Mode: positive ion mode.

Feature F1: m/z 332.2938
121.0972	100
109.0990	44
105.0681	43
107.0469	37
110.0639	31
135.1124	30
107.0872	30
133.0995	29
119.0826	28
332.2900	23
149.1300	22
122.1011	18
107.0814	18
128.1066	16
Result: Ion formula probably C22H38NO+. Much of the strong signal is not assigned to this ion. Retention 682 s.

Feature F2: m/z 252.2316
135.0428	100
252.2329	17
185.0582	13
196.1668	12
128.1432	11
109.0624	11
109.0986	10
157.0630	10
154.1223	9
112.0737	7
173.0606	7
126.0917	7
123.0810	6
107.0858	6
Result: Ion formula probably C16H30NO+. Much of the strong signal is not assigned to this ion. Retention 697 s.

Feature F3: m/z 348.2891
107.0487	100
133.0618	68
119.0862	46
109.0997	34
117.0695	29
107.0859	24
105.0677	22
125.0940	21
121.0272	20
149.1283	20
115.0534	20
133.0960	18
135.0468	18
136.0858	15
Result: Ion formula probably C22H38NO2+. Retention 705 s.

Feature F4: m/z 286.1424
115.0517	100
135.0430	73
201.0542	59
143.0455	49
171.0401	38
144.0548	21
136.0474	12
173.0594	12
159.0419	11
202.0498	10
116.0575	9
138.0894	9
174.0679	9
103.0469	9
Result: Likely Piperine, O=C(C=CC=Cc1ccc2c(c1)OCO2)N1CCCCC1 (C17H19NO3, [M+H]+). Much of the strong signal is not assigned to this ion. Retention 679 s.

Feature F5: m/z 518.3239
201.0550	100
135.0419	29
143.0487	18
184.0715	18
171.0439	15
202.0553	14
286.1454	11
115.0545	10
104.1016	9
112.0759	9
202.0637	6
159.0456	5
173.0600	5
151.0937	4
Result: Likely formula C26H48NO7P ([M+H]+, ion C26H49NO7P+). A better scan would help confirm this. (p = 0.84). Retention 587 s.
Annotated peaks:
- 112.0759: C6H10NO+
- 115.0545: C9H7+
- 135.0419: C8H7O2+
- 143.0487: C10H7O+
- 171.0439: C11H7O2+
- 173.0600: C11H9O2+
- 184.0715: C5H15NO4P+
- 201.0550: C12H9O3+
- 202.0637: C15H8N+

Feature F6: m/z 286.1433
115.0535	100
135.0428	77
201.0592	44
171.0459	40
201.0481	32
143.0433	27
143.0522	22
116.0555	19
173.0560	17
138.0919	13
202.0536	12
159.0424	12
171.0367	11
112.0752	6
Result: By mass alone: 138.0919 C8H12NO+, 115.0535 C9H7+. Retention 582 s.

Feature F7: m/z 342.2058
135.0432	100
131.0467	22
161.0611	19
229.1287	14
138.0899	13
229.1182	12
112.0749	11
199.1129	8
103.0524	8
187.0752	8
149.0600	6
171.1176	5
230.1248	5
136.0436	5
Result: Not annotated. Retention 651 s.

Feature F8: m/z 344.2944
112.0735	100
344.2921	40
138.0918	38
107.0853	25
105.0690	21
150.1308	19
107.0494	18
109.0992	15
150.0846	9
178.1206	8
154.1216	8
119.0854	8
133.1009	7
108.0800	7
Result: Ion formula probably C23H38NO+. Retention 712 s.

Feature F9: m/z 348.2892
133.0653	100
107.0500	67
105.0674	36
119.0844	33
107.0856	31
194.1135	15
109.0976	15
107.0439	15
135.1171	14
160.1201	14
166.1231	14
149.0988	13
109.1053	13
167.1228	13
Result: Ion formula C22H38NO2+; adduct and structure open. Retention 702 s.

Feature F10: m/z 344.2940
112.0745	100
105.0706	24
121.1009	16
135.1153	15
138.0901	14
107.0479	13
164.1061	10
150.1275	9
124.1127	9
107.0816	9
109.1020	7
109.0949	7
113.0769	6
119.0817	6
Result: Likely formula C23H37NO ([M+H]+, ion C23H38NO+). (p = 0.90). Retention 717 s.
Annotated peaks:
- 105.0706: C8H9+
- 107.0479: C7H7O+
- 112.0745: C6H10NO+
- 121.1009: C9H13+
- 124.1127: C8H14N+
- 135.1153: C10H15+
- 138.0901: C8H12NO+
- 150.1275: C10H16N+ (C13H22O lost)
- 164.1061: C10H14NO+ (C13H24 lost)

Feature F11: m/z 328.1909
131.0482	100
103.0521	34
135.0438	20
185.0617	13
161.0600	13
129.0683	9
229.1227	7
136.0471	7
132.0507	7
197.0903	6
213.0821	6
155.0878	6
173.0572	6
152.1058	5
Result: Ion formula probably C20H26NO3+. (p = 0.60). Retention 594 s.
Annotated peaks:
- 129.0683: C10H9+ (C10H17NO3 lost)
- 131.0482: C9H7O+ (C11H19NO2 lost)
- 135.0438: C8H7O2+ (C12H19NO lost)
- 152.1058: C9H14NO+ (C11H12O2 lost)
- 161.0600: C10H9O2+ (C10H17NO lost)
- 173.0572: C11H9O2+ (C9H17NO lost)
- 229.1227: C15H17O2+ (C5H9NO lost)

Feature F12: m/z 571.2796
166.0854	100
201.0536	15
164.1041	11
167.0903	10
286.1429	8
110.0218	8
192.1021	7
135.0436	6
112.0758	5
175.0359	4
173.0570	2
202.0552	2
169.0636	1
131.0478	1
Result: Ion formula C34H39N2O6+; adduct and structure open. A better scan would help confirm this. (p = 0.96). Retention 626 s.
Annotated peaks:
- 110.0218: C5H4NO2+
- 112.0758: C6H10NO+
- 135.0436: C8H7O2+
- 166.0854: C9H12NO2+
- 192.1021: C11H14NO2+
- 201.0536: C12H9O3+
- 286.1429: C17H20NO3+
Candidates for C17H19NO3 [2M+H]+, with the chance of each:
- Piperine, O=C(C=CC=Cc1ccc2c(c1)OCO2)N1CCCCC1 (30%)
- O=C(C=CC=Cc1ccc2c(c1)COO2)N1CCCCC1 (4%)
- O=C(C=CC=Cc1cccc2c1OCO2)N1CCCCC1 (4%)
- not listed (62%)

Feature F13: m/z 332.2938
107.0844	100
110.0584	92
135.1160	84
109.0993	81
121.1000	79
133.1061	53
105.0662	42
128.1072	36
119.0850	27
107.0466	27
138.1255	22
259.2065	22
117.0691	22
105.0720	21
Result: Ion formula probably C22H38NO+. (p = 0.79). Retention 683 s.
Annotated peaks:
- 107.0844: C8H11+
- 109.0993: C8H13+
- 110.0584: C6H8NO+
- 117.0691: C9H9+
- 119.0850: C9H11+
- 121.1000: C9H13+
- 128.1072: C7H14NO+
- 135.1160: C10H15+ (C12H23NO lost)

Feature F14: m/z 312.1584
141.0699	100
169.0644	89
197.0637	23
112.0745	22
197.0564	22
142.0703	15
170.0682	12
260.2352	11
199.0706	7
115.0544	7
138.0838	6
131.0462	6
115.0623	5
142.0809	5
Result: Likely formula C19H21NO3 ([M+H]+, ion C19H22NO3+). A better scan would help confirm this. (p = 0.91). Retention 576 s.
Annotated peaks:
- 112.0745: C6H10NO+
- 115.0544: C9H7+ (C10H15NO3 lost)
- 141.0699: C11H9+ (C8H13NO3 lost)
- 169.0644: C12H9O+ (C7H13NO2 lost)
Candidates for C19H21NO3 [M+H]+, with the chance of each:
- Piperettine, O=C(C=CC=CC=Cc1ccc2c(c1)OCO2)N1CCCCC1 (34%)
- not listed (66%)

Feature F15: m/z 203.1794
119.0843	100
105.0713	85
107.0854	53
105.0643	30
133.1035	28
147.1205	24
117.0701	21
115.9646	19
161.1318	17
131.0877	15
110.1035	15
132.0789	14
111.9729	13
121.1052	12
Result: Ion formula C15H23+; adduct and structure open. Retention 706 s.

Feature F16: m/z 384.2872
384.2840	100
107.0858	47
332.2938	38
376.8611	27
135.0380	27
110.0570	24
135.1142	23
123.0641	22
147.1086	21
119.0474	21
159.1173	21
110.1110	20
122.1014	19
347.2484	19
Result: By mass alone: 107.0858 C8H11+. Retention 712 s.

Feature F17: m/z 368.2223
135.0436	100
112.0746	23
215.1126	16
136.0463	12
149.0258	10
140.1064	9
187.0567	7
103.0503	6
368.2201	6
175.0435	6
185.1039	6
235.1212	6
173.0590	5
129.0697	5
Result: Ion formula probably C23H30NO3+. (p = 0.60). Retention 677 s.
Annotated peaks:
- 112.0746: C6H10NO+
- 129.0697: C10H9+
- 135.0436: C8H7O2+
- 140.1064: C8H14NO+
- 173.0590: C11H9O2+ (C12H21NO lost)
- 368.2201: C23H30NO3+ precursor

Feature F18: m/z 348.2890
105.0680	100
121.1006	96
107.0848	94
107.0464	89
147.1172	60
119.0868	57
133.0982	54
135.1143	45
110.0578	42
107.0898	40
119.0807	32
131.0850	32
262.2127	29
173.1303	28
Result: Ion formula C22H38NO2+; adduct and structure open. A better scan would help confirm this. Retention 689 s.

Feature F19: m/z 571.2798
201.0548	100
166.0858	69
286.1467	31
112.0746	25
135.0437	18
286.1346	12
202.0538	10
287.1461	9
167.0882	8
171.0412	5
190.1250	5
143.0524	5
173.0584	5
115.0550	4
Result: Ion formula C34H39N2O6+; adduct and structure open. A better scan would help confirm this. (p = 0.98). Retention 587 s.
Annotated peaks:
- 112.0746: C6H10NO+
- 135.0437: C8H7O2+
- 166.0858: C9H12NO2+
- 173.0584: C11H9O2+
- 201.0548: C12H9O3+
- 287.1461: C14H23O6+
Candidates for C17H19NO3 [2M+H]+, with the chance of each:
- Piperine, O=C(C=CC=Cc1ccc2c(c1)OCO2)N1CCCCC1 (30%)
- O=C(C=CC=Cc1ccc2c(c1)COO2)N1CCCCC1 (4%)
- O=C(C=CC=Cc1cccc2c1OCO2)N1CCCCC1 (4%)
- not listed (62%)

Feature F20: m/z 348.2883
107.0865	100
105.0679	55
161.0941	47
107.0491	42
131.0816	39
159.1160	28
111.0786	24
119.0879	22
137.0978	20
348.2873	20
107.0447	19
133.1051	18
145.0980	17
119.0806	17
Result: Ion formula C22H38NO2+; adduct and structure open. Retention 693 s.

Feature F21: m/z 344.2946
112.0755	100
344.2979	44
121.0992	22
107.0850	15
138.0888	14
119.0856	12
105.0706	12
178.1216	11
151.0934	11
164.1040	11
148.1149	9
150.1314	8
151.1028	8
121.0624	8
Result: Likely formula C23H37NO ([M+H]+, ion C23H38NO+). (p = 0.90). Retention 718 s.
Annotated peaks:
- 105.0706: C8H9+
- 107.0850: C8H11+
- 112.0755: C6H10NO+
- 119.0856: C9H11+
- 121.0992: C9H13+
- 178.1216: C11H16NO+ (C12H22 lost)

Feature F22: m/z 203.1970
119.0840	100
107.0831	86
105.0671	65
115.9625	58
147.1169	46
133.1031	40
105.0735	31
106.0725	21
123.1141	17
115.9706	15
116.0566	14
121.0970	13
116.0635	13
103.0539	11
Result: Unknown. Retention 705 s.

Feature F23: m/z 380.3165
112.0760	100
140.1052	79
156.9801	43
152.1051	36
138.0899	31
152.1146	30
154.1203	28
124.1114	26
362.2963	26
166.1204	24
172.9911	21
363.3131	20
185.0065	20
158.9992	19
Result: Ion formula probably C23H42NO3+. Much of the strong signal is not assigned to this ion. Retention 708 s.

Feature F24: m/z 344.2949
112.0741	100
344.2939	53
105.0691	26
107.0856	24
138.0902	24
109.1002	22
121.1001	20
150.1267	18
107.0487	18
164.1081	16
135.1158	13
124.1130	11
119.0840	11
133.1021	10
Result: Likely formula C23H37NO ([M+H]+, ion C23H38NO+). (p = 0.90). Retention 709 s.
Annotated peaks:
- 105.0691: C8H9+
- 107.0487: C7H7O+
- 107.0856: C8H11+
- 109.1002: C8H13+
- 112.0741: C6H10NO+
- 119.0840: C9H11+
- 121.1001: C9H13+
- 135.1158: C10H15+
- 138.0902: C8H12NO+
- 150.1267: C10H16N+ (C13H22O lost)
- 344.2939: C23H38NO+ precursor

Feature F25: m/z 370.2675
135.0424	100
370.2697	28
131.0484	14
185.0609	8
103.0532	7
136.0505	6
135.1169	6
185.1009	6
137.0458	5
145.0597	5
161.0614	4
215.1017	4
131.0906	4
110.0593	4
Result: Ion formula probably C22H37NNaO2+. Another ion of the same compound would help confirm this. (p = 0.70). Retention 691 s.
Annotated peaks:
- 103.0532: C8H7+
- 131.0484: C9H7O+
- 135.0424: C8H7O2+
- 135.1169: C10H15+
- 215.1017: C12H16NaO2+ (C10H21N lost)
- 370.2697: C22H37NNaO2+ precursor

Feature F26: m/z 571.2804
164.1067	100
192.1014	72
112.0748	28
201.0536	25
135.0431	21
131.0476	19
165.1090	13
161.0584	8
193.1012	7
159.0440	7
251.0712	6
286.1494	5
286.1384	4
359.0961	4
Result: Likely formula C34H38N2O6 ([M+H]+, ion C34H39N2O6+). Class: Benzodioxoles. (p = 0.72). Retention 608 s.
Annotated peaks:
- 112.0748: C6H10NO+
- 131.0476: C9H7O+
- 135.0431: C8H7O2+
- 159.0440: C10H7O2+
- 161.0584: C10H9O2+
- 164.1067: C10H14NO+
- 192.1014: C11H14NO2+
- 193.1012: C15H13+
- 201.0536: C12H9O3+
Candidates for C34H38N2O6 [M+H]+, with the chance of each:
- O=C(C1C=CC(c2ccc3c(c2)OCO3)C(C=Cc2ccc3c(c2)OCO3)C1C(=O)N1CCCCC1)N1CCCCC1 (6%)
- O=C(C=CC1C(C(=O)N2CCCCC2)C(C=Cc2ccc3c(c2)OCO3)C1c1ccc2c(c1)OCO2)N1CCCCC1 (5%)
- not listed (89%)

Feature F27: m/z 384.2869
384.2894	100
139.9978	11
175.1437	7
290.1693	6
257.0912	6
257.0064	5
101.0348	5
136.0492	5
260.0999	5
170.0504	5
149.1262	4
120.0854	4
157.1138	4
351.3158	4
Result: By mass alone: 149.1262 C6H17N2O2+. Retention 708 s.

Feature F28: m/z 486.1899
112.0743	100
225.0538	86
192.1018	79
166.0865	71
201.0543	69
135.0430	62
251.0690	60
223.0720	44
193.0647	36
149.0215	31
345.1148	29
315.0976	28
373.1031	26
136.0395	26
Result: Likely formula C29H27NO6 ([M+H]+, ion C29H28NO6+). (p = 0.77). Retention 638 s.
Annotated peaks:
- 112.0743: C6H10NO+
- 135.0430: C8H7O2+
- 136.0395: C7H6NO2+
- 149.0215: C8H5O3+
- 166.0865: C9H12NO2+
- 192.1018: C11H14NO2+
- 193.0647: C14H9O+
- 201.0543: C12H9O3+
- 225.0538: C14H9O3+
- 251.0690: C16H11O3+
- 315.0976: C21H15O3+ (C8H13NO3 lost)
- 373.1031: C23H17O5+ (C6H11NO lost)

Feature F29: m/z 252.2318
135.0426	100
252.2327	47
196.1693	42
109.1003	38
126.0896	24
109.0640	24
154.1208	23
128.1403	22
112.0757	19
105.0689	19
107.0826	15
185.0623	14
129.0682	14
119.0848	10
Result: Ion formula probably C16H30NO+. (p = 0.79). Retention 698 s.
Annotated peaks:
- 105.0689: C8H9+ (C8H21NO lost)
- 109.0640: C7H9O+ (C9H21N lost)
- 109.1003: C8H13+ (C8H17NO lost)
- 112.0757: C6H10NO+ (C10H20 lost)
- 119.0848: C9H11+ (C7H19NO lost)
- 126.0896: C7H12NO+ (C9H18 lost)
- 154.1208: C9H16NO+ (C7H14 lost)
- 196.1693: C12H22NO+ (C4H8 lost)
- 252.2327: C16H30NO+ precursor

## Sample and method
Mass spectrometer: Xevo G2 Q-Tof
Sample metadata: extract: methanol extract; method: positive ion mode, Xevo G2 Q-TOF, C18 LC-MS/MS; material: plant
Project: LC-MS/MS data from 337 Medicinal Plants listed in Korean Pharmacopeia
Tags: Medicinal plants, Korean Pharmacopeia, Specialized Metabolites
